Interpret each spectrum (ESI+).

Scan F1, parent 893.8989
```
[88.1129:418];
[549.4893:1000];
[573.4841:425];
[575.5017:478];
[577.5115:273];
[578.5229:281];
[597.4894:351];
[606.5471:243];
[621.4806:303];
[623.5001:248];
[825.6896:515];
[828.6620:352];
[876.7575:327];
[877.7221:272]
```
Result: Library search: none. No confident formula. Fragments with one fitting formula: 88.1129 C5H14N+. RT = 10.1 min

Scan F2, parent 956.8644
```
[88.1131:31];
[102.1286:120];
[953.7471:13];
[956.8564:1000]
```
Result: Tentative composition C59H115NNaO6+. This ion alone may not settle the call. Confidence 0.56. RT = 10.3 min.
Peak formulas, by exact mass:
- 102.1286 C6H16N+
- 956.8564 C59H115NNaO6+ precursor

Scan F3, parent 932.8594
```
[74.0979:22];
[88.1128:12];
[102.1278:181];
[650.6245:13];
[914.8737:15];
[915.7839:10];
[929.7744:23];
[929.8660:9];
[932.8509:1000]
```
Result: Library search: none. No confident formula. Fragments with one fitting formula: 102.1278 C6H16N+, 88.1128 C5H14N+. RT = 10.4 min

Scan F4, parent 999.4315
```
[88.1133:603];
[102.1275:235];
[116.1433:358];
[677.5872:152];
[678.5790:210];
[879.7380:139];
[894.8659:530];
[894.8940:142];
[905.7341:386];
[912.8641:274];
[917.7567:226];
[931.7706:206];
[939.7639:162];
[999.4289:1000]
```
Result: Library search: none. No confident formula. Fragments with one fitting formula: 116.1433 C7H18N+, 102.1275 C6H16N+. RT = 10.5 min

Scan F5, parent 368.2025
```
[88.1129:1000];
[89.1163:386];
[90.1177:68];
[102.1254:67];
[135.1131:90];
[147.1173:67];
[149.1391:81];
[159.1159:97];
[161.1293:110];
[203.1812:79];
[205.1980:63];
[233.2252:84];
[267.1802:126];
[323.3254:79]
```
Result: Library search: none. No confident formula. Fragments with one fitting formula: 149.1391 C5H17N4O+, 147.1173 C11H15+, 88.1129 C5H14N+. RT = 10.7 min

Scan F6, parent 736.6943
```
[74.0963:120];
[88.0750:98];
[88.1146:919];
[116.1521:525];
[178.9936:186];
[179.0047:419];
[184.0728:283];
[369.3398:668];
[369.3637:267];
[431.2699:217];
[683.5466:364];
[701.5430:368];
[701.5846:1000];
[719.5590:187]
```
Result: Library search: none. No confident formula. Fragments with one fitting formula: 88.0750 C4H10NO+, 74.0963 C4H12N+. RT = 10.7 min

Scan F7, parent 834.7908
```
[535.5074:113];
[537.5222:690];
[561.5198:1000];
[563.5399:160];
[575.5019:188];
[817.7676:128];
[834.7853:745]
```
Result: Ion formula C53H104NO5+; adduct and structure open. RT = 10.7 min

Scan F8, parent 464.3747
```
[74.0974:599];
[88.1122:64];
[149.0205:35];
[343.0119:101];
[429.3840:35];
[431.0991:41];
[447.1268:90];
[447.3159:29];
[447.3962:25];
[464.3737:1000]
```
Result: Tentative composition C28H50NO4+. A better scan would help confirm this. Confidence 0.68. RT = 11.2 min.
Peak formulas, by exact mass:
- 74.0974 C4H12N+
- 88.1122 C5H14N+
- 464.3737 C28H50NO4+ precursor

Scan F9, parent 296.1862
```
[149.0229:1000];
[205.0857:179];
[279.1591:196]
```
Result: [M+NH4]+ of C16H22O4; probably Dibutyl phthalate, CCCCOC(=O)c1ccccc1C(=O)OCCCC or a near isomer. Class: Benzene and substituted derivatives. Confidence 0.90. RT = 11.3 min.
Peak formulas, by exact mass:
- 149.0229 C8H5O3+ (loss of C8H21NO)
- 279.1591 C16H23O4+ (loss of NH3)
Candidates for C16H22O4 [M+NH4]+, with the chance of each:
- Dibutyl phthalate, CCCCOC(=O)c1ccccc1C(=O)OCCCC: 45%
- Diisobutyl phthalate, CC(C)COC(=O)c1ccccc1C(=O)OCC(C)C: 3%
- something else: 52%

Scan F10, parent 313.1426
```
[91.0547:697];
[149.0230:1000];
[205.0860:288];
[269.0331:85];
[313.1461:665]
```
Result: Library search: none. Tentative formulas, best first: C19H21O4+, score 0.87. If right, neutral C19H20O4, [M+H]+. Assuming C19H21O4+: main product ions: 205.0860 C12H13O3+, 149.0230 C8H5O3+, 91.0547 C7H7+. RT = 11.4 min

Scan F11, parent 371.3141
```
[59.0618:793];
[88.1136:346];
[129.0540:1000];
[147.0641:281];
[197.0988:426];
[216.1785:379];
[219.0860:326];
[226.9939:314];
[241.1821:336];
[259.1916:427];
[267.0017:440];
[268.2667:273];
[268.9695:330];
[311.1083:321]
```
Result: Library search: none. No confident formula. RT = 11.6 min

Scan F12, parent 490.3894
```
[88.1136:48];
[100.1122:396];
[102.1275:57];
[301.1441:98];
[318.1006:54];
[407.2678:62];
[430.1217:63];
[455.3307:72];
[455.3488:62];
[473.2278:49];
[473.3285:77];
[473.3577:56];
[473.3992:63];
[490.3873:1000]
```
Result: Tentative composition C30H52NO4+. RT = 11.8 min

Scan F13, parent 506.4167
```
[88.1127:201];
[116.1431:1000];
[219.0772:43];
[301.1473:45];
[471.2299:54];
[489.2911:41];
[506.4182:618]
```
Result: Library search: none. No confident formula. Fragments with one fitting formula: 116.1431 C7H18N+, 88.1127 C5H14N+. RT = 12.1 min

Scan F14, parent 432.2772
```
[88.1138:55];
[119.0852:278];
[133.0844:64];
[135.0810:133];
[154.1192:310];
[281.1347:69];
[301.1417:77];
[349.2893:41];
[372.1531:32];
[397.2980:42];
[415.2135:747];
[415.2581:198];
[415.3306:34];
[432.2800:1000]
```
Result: Tentative composition C18H42NO10+. The call may need more than this one scan. RT = 12.3 min

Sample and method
Method: QTOF positive mode
Run type: pooled QC
Project: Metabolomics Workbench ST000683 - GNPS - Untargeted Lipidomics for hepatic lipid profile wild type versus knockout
Keywords: Metabolomics Workbench, ST000683, MS analysis
MassIVE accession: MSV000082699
